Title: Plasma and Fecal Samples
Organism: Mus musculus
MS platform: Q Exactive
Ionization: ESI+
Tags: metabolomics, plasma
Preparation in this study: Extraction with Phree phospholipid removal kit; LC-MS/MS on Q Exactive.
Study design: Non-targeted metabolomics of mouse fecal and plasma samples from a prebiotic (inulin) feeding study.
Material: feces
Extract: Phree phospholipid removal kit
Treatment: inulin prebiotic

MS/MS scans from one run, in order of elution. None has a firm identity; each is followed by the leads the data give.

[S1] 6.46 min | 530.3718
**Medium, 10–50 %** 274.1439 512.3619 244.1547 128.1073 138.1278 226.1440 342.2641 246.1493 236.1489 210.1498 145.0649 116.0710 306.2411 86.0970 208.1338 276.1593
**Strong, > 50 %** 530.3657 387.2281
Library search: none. Candidate ion formulas, none certain: C28H52NO8+ (100% of fragment height). If right, neutral C28H51NO8, [M+H]+. Assuming C28H52NO8+: fragments: 512.3619 C28H50NO7+, 342.2641 C19H36NO4+, 276.1593 C16H22NO3+, 274.1439 C16H20NO3+, 246.1493 C15H20NO2+, 244.1547 C12H22NO4+, 236.1489 C10H22NO5+, 226.1440 C12H20NO3+, 210.1498 C12H20NO2+, 208.1338 C12H18NO2+, 145.0649 C10H9O+, 138.1278 C9H16N+, 128.1073 C7H14NO+, 116.0710 C5H10NO2+, 86.0970 C5H12N+. Precursor loses H2O to 512.3619.

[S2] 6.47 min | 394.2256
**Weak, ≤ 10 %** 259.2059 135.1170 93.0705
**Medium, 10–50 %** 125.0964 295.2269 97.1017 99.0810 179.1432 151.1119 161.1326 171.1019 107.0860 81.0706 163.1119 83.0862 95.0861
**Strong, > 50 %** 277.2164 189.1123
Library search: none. No formula scored well. Low-mass fragments fit 161.1326 C12H17+, 135.1170 C10H15+, 125.0964 C8H13O+, 107.0860 C8H11+, 99.0810 C6H11O+, 97.1017 C7H13+, 95.0861 C7H11+, 93.0705 C7H9+, 83.0862 C6H11+, 81.0706 C6H9+.

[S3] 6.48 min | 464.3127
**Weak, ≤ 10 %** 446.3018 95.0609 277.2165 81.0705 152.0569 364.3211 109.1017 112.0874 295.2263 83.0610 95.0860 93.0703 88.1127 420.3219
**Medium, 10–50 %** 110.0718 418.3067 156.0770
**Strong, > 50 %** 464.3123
Ion formula C25H42N3O5+; adduct and structure open. Class: Carboxylic acids and derivatives. A better scan would help confirm this.
Peak formulas, by exact mass: 81.0705 C6H9+; 83.0610 C4H7N2+; 88.1127 C5H14N+; 93.0703 C7H9+; 95.0609 C5H7N2+; 95.0860 C7H11+; 109.1017 C8H13+; 110.0718 C5H8N3+; 112.0874 C5H10N3+; 156.0770 C6H10N3O2+; 277.2165 C18H29O2+ (C7H13N3O3 lost); 364.3211 C23H42NO2+ (C2N2O3 lost); 418.3067 C24H40N3O3+ (CH2O2 lost); 420.3219 C24H42N3O3+ (CO2 lost); 446.3018 C25H40N3O4+ (H2O lost); 464.3123 precursor
